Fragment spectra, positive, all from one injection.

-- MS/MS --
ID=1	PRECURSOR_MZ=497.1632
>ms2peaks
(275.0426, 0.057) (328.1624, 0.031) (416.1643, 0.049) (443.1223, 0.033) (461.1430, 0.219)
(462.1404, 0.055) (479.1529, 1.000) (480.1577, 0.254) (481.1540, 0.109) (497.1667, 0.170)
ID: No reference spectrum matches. Tentative formulas, best first: C27H24F3N2O4+ (85% of fragment height). Precursor loses H2O to 479.1529, 2 H2O to 461.1430. Retention 15.5 min.

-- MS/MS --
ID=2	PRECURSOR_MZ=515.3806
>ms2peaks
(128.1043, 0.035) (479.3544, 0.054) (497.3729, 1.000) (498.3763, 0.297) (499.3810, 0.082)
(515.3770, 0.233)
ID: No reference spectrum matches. Tentative formulas, best first: C26H51N4O6+ (89% of fragment height). Retention 15.6 min.

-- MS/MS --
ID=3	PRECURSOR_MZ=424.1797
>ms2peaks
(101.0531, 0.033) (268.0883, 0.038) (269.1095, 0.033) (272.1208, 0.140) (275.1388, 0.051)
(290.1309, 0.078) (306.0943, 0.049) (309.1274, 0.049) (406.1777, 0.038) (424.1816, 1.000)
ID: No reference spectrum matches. No confident formula. Retention 15.6 min.

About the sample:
Organism or sample type: Bacteria (unidentified marine isolate)
Mass spectrometer: micrOTOF-Q II
This injection: material: bacterial culture extract; method: C18 reverse phase, ESI positive, micrOTOF-Q II; extract: ethyl acetate; insecticidal activity class: C; medium: A1 liquid medium
Study: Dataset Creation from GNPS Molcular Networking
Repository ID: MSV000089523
